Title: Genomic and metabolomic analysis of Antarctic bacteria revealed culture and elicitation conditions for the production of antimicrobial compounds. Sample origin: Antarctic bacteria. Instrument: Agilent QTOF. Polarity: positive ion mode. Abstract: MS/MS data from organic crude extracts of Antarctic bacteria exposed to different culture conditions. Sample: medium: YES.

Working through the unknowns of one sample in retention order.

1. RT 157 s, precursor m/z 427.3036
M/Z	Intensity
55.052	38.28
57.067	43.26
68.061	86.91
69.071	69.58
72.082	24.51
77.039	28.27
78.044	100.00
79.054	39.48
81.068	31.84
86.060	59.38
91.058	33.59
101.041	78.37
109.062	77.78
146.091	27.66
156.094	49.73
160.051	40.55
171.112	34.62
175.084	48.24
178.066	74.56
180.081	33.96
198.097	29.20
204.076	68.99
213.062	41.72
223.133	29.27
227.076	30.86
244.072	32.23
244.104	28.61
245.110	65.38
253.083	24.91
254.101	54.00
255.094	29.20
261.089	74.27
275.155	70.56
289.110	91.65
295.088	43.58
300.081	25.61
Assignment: Fragments with one fitting formula: 86.060 C4H8NO+, 79.054 C6H7+, 77.039 C6H5+, 69.071 C5H9+, 55.052 C4H7+.

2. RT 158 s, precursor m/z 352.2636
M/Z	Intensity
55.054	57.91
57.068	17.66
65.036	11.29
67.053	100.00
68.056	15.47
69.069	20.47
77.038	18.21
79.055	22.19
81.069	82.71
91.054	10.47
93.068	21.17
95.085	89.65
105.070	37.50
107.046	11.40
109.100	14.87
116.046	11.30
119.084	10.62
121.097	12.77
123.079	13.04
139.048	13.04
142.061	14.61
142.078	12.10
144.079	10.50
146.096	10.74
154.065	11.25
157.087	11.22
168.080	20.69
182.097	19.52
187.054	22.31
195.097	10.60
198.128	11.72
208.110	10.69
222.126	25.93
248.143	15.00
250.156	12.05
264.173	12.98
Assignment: Tentative formulas, best first: C24H34NO+ 0.63. If C24H34NO+: fragments: 264.173 C19H22N+, 222.126 C16H16N+, 208.110 C15H14N+, 198.128 C14H16N+, 182.097 C13H12N+, 168.080 C12H10N+, 154.065 C11H8N+, 146.096 C10H12N+, 144.079 C10H10N+, 123.079 C8H11O+, 119.084 C9H11+, 109.100 C8H13+, 105.070 C8H9+, 95.085 C7H11+, 93.068 C7H9+, 91.054 C7H7+, 81.069 C6H9+, 79.055 C6H7+, 77.038 C6H5+, 69.069 C5H9+, 67.053 C5H7+, 57.068 C4H9+, 55.054 C4H7+. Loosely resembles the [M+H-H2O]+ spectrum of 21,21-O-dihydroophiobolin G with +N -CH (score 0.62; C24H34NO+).

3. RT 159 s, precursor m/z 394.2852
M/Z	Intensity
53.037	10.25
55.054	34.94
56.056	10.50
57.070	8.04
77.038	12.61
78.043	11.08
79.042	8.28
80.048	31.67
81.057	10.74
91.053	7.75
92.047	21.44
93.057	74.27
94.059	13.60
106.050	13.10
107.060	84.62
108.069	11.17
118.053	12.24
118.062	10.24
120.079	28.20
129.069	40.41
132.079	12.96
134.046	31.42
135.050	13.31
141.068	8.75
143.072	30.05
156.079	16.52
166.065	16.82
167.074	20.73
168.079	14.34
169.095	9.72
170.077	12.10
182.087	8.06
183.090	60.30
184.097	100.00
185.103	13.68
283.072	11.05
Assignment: Fragments with one fitting formula: 57.070 C4H9+, 55.054 C4H7+.

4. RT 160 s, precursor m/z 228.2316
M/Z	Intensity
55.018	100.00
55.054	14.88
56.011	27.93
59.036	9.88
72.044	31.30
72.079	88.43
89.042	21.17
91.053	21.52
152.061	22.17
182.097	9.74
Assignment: Ion formula C14H30NO+; adduct and structure open. This scan alone may not settle the call.

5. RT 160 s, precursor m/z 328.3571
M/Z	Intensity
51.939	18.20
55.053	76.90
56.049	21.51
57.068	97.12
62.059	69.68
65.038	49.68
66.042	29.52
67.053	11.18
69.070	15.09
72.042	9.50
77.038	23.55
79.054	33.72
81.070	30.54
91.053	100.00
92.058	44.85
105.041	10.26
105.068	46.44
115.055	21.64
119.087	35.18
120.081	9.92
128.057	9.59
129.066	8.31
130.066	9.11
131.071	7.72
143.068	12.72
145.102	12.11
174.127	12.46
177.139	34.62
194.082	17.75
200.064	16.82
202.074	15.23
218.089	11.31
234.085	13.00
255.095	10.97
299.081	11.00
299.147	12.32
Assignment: Fragments with one fitting formula: 120.081 C8H10N+, 81.070 C6H9+, 69.070 C5H9+, 62.059 C2H8NO+, 57.068 C4H9+, 56.049 C3H6N+, 55.053 C4H7+. Tentative formulas, best first: C21H46NO+ 0.44.

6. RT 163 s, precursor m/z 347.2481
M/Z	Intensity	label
53.037	10.44	C4H5+
57.070	7.25	C4H9+
77.037	18.29	C6H5+
79.053	15.67	C6H7+
91.054	63.38	C7H7+
93.057	14.69
94.064	14.44	C6H8N+
105.072	8.79
106.063	13.56	C7H8N+
107.068	4.69
115.055	9.74	C9H7+
117.056	61.96
118.063	43.48	C8H8N+
130.065	32.47	C9H8N+
131.073	14.20
132.078	34.16
134.094	12.48
143.075	20.41
144.080	78.03	C10H10N+
145.089	14.89
158.095	100.00	C11H12N+ (C13H19N lost)
159.101	26.20
171.096	6.50
172.110	8.54	C12H14N+ (C12H17N lost)
182.096	4.75	C13H12N+ (C11H19N lost)
185.116	5.47
195.090	7.29	C13H11N2+ (C11H20 lost)
206.088	5.98
208.108	6.21
259.120	6.35
272.126	7.48
285.135	13.49
286.146	7.25
287.149	14.55
300.150	6.63
301.170	5.11
Assignment: Best ion formula, uncertain: C24H31N2+.
Possible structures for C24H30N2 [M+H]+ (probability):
- CC1=CC(C)(C)Nc2ccc(C3(C)CC(C)(C)Nc4ccccc43)cc21 0.16
- something else 0.84

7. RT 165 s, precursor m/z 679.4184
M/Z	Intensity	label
57.070	16.58	C4H9+
69.068	20.97	C5H9+
71.085	43.87	C5H11+
81.071	13.37
84.053	12.95
105.067	69.29
117.069	23.75	C9H9+
118.065	26.61
141.127	11.47	C9H17O+
149.023	23.60	C8H5O3+
151.073	23.08	C7H12NaO2+
161.080	21.86	C7H13O4+
162.060	11.51
164.008	13.85
178.053	20.89
179.076	8.57
200.103	18.44
201.129	12.02
203.139	38.92	C12H20NaO+
204.144	21.53
214.121	41.19
219.173	100.00
220.173	25.24
243.122	35.50	C12H19O5+
246.156	21.22
251.082	11.01
352.261	17.48
357.227	36.60
359.100	15.67
373.155	15.87
419.140	13.31
499.231	25.76
503.279	13.40	C30H40NaO5+ (C9H20O3 lost)
514.315	11.66
523.215	8.82
526.336	17.15
Assignment: Likely formula C39H60O8 ([M+Na]+, ion C39H60NaO8+). Another ion of the same compound would help confirm this.

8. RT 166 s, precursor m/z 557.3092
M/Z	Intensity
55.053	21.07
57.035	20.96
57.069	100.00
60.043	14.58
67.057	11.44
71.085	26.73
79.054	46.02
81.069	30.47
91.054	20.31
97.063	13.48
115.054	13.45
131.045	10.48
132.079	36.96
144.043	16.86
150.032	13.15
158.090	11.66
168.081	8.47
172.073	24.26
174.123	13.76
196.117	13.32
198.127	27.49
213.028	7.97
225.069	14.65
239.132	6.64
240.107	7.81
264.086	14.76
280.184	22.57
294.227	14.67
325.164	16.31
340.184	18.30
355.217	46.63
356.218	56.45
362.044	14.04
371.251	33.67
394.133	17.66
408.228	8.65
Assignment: Fragments with one fitting formula: 91.054 C7H7+, 79.054 C6H7+, 71.085 C5H11+, 60.043 C2H6NO+, 57.069 C4H9+, 55.053 C4H7+.
